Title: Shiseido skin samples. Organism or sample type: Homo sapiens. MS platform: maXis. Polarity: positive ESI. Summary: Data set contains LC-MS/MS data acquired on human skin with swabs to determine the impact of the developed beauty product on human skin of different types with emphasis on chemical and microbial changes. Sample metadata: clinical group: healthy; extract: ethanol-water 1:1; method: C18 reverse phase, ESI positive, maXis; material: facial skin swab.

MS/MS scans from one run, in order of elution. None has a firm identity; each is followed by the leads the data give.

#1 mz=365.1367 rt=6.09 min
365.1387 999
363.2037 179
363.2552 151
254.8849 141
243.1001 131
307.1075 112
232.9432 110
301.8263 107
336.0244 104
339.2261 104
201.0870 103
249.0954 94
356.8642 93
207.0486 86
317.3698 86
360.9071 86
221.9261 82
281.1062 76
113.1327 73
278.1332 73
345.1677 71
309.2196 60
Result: Ion formula C20H22NaO5+; adduct and structure open. This ion alone may not settle the call.

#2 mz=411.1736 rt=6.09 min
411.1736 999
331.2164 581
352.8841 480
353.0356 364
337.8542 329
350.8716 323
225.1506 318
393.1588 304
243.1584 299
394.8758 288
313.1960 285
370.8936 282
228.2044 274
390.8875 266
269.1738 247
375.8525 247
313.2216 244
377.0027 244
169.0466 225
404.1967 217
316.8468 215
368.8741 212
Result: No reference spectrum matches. No formula scored well. Neutral losses: SO3 to 331.2164, H3PO4 to 313.1960.

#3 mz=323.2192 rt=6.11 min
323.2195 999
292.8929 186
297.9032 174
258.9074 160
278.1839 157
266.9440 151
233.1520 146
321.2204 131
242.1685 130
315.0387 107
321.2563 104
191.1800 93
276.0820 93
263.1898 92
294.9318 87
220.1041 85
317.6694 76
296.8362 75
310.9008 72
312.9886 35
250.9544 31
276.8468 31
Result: Best ion formula, uncertain: C17H32NaO4+. This ion alone may not settle the call.

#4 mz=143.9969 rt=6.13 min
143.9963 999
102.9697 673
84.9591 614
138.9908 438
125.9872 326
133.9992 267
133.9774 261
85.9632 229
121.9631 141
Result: Reads as inorganic or metal-containing ion.

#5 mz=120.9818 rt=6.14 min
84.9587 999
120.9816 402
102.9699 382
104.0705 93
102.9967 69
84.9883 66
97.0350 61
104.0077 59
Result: Reads as inorganic or metal-containing ion. This scan alone may not settle the call.

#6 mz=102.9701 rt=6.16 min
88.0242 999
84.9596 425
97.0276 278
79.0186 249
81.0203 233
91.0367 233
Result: Reads as inorganic or metal-containing ion. This scan alone may not settle the call.

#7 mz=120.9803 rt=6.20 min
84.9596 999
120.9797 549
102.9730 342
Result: Reads as inorganic or metal-containing ion. This scan alone may not settle the call.

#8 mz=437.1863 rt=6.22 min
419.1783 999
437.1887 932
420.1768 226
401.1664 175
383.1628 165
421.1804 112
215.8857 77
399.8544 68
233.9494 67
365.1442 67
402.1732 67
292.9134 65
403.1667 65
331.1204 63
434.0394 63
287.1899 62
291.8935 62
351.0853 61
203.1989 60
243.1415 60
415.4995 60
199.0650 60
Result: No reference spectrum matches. No formula scored well. Neutral losses: H2O to 419.1783, 2 H2O to 401.1664.

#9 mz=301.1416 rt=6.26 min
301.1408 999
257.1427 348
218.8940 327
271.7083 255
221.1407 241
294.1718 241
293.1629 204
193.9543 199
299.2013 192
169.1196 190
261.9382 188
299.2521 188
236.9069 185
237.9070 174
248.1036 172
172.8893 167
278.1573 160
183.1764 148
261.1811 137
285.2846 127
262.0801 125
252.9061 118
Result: Best ion formula, uncertain: C16H22NaO4+. This ion alone may not settle the call. Some main peaks are unassigned, so the spectrum may be mixed.

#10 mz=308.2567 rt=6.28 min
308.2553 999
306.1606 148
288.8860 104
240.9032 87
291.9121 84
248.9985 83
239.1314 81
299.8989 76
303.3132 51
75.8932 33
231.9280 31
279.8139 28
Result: Best ion formula, uncertain: C17H35NNaO2+. This ion alone may not settle the call.

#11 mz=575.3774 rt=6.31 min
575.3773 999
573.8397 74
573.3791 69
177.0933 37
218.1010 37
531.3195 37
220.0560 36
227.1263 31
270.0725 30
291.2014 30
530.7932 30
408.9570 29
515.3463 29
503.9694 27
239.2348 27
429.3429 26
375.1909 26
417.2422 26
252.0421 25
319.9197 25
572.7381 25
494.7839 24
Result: Best ion formula, uncertain: C28H56NaO10+. This ion alone may not settle the call.

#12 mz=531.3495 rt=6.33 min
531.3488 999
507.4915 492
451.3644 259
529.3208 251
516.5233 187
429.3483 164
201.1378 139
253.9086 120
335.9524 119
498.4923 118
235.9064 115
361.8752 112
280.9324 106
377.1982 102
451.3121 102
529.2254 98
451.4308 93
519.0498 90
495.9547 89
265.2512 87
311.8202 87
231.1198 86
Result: Ion formula C26H52NaO9+; adduct and structure open. This ion alone may not settle the call. Some main peaks are unassigned, so the spectrum may be mixed.

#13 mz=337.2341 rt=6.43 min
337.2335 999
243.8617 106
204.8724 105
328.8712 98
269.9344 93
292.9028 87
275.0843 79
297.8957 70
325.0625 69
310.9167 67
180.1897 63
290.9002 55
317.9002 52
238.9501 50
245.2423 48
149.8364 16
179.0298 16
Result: Best ion formula, uncertain: C20H33O4+. This scan alone may not settle the call.

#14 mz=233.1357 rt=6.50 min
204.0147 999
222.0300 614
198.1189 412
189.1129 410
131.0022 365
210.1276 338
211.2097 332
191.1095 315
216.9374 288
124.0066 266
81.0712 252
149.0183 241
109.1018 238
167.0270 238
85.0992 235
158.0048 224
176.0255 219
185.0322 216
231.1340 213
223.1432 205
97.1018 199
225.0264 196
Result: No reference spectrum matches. No formula scored well.

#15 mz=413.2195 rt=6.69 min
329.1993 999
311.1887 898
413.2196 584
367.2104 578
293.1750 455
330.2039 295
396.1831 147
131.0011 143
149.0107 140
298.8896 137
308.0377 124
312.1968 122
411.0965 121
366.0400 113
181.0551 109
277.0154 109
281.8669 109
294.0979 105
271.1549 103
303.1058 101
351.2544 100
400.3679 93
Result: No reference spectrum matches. Candidate ion formulas, none certain: C22H29N4O4+ 0.21.

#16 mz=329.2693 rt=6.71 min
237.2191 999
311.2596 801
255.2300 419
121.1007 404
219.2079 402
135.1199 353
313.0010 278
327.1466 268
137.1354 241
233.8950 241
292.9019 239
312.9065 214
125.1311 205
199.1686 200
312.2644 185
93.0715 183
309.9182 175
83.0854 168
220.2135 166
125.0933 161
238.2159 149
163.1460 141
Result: Likely formula C19H36O4 ([M+H]+, ion C19H37O4+).

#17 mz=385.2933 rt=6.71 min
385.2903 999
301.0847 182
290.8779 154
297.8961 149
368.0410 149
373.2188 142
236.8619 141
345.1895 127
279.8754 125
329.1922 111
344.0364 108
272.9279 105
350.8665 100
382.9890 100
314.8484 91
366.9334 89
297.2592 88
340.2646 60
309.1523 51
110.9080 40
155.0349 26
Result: Ion formula C20H42NaO5+; adduct and structure open. This ion alone may not settle the call.

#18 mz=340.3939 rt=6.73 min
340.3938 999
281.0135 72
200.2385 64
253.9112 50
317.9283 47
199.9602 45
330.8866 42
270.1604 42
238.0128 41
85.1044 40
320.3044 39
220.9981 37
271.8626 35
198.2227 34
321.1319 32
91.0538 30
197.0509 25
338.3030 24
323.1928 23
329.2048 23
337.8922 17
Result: Best ion formula, uncertain: C23H50N+. This scan alone may not settle the call.

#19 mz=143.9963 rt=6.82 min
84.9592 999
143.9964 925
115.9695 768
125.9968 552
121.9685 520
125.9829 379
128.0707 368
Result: Reads as inorganic or metal-containing ion. This scan alone may not settle the call.

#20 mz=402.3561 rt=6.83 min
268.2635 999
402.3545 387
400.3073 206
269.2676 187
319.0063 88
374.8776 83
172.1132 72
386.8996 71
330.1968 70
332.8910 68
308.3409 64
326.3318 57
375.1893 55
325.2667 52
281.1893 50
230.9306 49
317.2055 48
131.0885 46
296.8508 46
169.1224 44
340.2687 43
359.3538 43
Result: Best ion formula, uncertain: C23H48NO4+. This scan alone may not settle the call.
Peak assignments: 169.1224 = C10H17O2+ | 268.2635 = C17H34NO+ | 359.3538 = C22H47O3+ (HNCO lost) | 402.3545 = precursor

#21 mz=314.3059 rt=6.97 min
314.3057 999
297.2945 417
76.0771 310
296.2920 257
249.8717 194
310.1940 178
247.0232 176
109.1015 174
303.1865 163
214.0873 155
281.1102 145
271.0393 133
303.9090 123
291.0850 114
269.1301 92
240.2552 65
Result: Best ion formula, uncertain: C19H40NO2+.

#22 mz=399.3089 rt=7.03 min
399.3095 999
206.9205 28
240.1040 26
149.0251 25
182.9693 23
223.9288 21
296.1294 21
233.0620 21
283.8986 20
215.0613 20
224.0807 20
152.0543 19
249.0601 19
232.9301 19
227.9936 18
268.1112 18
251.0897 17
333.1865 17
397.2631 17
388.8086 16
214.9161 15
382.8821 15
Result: Best ion formula, uncertain: C21H44NaO5+. This ion alone may not settle the call.
